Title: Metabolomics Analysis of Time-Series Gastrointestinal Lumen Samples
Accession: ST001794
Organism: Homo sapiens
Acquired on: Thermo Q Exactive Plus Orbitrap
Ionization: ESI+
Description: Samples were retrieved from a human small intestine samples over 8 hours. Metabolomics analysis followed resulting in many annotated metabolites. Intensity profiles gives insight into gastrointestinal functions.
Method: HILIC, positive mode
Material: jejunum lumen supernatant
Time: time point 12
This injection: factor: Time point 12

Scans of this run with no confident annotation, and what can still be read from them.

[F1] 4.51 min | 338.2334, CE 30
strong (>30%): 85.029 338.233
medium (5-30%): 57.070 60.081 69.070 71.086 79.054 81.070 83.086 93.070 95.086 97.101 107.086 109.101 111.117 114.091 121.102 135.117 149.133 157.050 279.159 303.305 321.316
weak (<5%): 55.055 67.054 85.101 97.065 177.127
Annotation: Main product ions: 279.159 C16H23O4+, 149.133 C11H17+, 85.029 C4H5O2+, 83.086 C6H11+. Tentatively the lipid CAR 12:3 (C19H31NO4, [M+H]+). Estimated probability 0.68. The spectrum may be mixed.

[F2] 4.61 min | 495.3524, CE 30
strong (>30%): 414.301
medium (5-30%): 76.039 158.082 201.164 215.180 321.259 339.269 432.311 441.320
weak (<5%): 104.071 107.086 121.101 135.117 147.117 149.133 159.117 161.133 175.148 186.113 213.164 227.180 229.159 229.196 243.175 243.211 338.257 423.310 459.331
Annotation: Ion C28H48NO6+, likely [M+H]+ of C28H47NO6; structure open. Likely class: Steroids and steroid derivatives. The selected precursor is its M+1 isotope peak. Estimated probability 0.93. The spectrum may be mixed.

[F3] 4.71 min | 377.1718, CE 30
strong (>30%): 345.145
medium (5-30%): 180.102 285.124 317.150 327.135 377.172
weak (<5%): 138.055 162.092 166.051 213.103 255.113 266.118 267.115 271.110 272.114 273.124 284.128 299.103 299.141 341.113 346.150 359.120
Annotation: Precursor loses CH4O to 345.145, C2H4O2 to 317.150. Ion C19H25N2O6+, likely [M+H]+ of C19H24N2O6; structure open. Estimated probability 0.87.

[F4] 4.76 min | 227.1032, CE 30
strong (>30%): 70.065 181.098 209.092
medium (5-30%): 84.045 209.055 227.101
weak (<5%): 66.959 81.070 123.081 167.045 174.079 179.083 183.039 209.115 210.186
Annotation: Precursor loses H2O to 209.092, CH2O2 to 181.098. Assigned ions: 209.092 C10H13N2O3+, 181.098 C9H13N2O2+, 84.045 C4H6NO+, 70.065 C4H8N+. Tentatively Cyclo(Pro-Glu), O=C(O)CCC1NC(=O)C2CCCN2C1=O or a related isomer (C10H14N2O4, [M+H]+). Likely class: Carboxylic acids and derivatives. Estimated probability 0.51.
Structure candidates for C10H14N2O4 [M+H]+, most likely first: Cyclo(Pro-Glu), O=C(O)CCC1NC(=O)C2CCCN2C1=O, p=0.35; PyroGlu-Pro, O=C1CCC(C(=O)N2CCCC2C(=O)O)N1, p=0.04; O=C(O)C1CCC(=O)N1C(=O)C1CCCN1, p=0.03; something else, p=0.58

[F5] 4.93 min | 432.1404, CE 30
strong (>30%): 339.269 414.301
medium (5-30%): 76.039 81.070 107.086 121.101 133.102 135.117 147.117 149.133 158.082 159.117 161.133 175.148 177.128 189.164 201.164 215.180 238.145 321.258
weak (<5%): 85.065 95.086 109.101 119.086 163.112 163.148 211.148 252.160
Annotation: By mass alone: 161.133 C12H17+, 158.082 C7H12NO3+, 149.133 C11H17+, 147.117 C11H15+, 135.117 C10H15+, 121.101 C9H13+, 107.086 C8H11+, 76.039 C2H6NO2+. No formula scored well. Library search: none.

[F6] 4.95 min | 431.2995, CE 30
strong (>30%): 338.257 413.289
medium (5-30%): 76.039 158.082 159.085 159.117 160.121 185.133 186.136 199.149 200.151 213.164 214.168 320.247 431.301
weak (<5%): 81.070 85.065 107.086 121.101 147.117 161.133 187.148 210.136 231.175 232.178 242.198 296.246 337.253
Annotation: Precursor loses H2O to 413.289. Best ion formula, uncertain: C26H40NO4+. The selected precursor is its M+1 isotope peak.

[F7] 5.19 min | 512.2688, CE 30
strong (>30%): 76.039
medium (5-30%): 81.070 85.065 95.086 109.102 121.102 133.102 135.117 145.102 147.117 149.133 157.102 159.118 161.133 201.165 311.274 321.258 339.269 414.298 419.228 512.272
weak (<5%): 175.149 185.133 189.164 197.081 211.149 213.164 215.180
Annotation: Ion C26H42NO7S+, likely [M+H]+ of C26H41NO7S; structure open. Likely class: Steroids and steroid derivatives. Estimated probability 0.72.
Structure candidates, most likely first: CC(CCC(=O)NCC(=O)O)C1CCC2C3CC=C4CC(OS(=O)(=O)O)CCC4(C)C3CCC12C as [M+H]+, p=0.27; CC(CCC(=O)NCC(=O)O)C1CCC2C3C(O)CC4CC(OS(=O)(=O)O)CCC4(C)C3CCC12C as [M+H-H2O]+, p=0.05; something else, p=0.68

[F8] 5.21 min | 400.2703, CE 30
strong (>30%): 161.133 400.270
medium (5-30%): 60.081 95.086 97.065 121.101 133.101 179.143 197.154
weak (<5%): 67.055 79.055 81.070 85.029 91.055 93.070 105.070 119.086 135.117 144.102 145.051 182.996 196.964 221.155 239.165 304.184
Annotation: Fragments: 197.154 C12H21O2+, 161.133 C12H17+, 121.101 C9H13+, 97.065 C6H9O+, 95.086 C7H11+, 60.081 C3H10N+. Tentatively the lipid CAR 14:2;O2 (C21H37NO6, [M+H]+). Estimated probability 0.59.

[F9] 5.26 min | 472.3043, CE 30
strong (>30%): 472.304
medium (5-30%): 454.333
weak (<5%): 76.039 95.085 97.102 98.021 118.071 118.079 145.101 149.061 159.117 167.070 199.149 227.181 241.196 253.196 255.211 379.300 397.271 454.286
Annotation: Precursor loses C2H5NO2 to 397.271. Peaks explained: 397.271 C24H38NaO3+, 253.196 C19H25+. Ion formula C26H43NNaO5+; adduct and structure open.

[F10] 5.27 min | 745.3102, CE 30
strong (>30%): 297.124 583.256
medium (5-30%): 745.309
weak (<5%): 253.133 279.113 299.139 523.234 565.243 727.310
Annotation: Precursor loses C6H10O5 to 583.256. Best ion formula, uncertain: C39H45N4O11+. Estimated probability 0.66.

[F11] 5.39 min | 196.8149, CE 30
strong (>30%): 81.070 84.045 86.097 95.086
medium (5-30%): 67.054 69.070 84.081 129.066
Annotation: No formula scored well. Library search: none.

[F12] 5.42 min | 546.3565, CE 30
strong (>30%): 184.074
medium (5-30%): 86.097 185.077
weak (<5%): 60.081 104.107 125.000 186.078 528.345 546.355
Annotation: Best ion formula, uncertain: C26H54NNaO7P+. Another ion of the same compound would help confirm this. Estimated probability 0.87.

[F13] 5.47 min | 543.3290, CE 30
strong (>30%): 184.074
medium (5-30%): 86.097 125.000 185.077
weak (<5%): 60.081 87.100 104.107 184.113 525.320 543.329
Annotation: Likely the lipid LPC 20:5 (C28H48NO7P, [M+H]+). The selected precursor is its M+1 isotope peak. Estimated probability 0.77.

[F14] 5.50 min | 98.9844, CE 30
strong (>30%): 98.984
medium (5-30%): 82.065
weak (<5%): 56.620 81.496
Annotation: Ion formula H4O4P+; adduct and structure open. Possibly formed in the source.

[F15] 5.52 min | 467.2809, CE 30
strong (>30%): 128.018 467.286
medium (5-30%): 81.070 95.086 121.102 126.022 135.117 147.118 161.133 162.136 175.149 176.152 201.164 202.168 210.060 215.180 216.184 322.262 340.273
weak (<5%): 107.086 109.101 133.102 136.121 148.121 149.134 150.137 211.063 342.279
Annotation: By mass alone: 161.133 C12H17+, 147.118 C11H15+, 135.117 C10H15+, 133.102 C10H13+, 121.102 C9H13+, 107.086 C8H11+, 95.086 C7H11+, 81.070 C6H9+. No formula scored well. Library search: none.

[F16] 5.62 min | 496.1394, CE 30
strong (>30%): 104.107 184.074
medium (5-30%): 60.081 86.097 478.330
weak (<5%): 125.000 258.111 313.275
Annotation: By mass alone: 104.107 C5H14NO+, 86.097 C5H12N+, 60.081 C3H10N+. Often a marker: 104.107 (choline); isomers are possible. Candidate ion formulas, none certain: C22H27NO10P+ (score 0.12, explains 86%). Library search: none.

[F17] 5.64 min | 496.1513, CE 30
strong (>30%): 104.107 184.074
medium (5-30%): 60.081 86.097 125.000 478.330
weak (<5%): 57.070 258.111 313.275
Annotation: By mass alone: 104.107 C5H14NO+, 86.097 C5H12N+, 60.081 C3H10N+. Often a marker: 104.107 (choline); isomers are possible. Candidate ion formulas, none certain: C25H28ClNNaO6+ (score 0.11, explains 86%). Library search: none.

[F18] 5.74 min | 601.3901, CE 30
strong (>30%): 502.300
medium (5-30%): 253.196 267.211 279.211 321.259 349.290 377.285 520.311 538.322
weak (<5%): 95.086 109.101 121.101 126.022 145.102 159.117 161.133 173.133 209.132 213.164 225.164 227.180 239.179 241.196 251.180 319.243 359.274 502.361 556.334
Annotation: Candidate ion formulas, none certain: C31H57N2O7S+ (score 0.09, explains 97%). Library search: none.

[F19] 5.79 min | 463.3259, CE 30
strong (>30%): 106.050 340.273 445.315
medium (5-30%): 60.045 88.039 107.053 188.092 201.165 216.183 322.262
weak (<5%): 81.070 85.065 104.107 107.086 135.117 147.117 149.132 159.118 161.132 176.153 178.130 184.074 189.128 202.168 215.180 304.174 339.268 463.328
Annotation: Precursor loses H2O to 445.315. Ion formula C27H44NO5+; adduct and structure open. The selected precursor is its M+1 isotope peak.
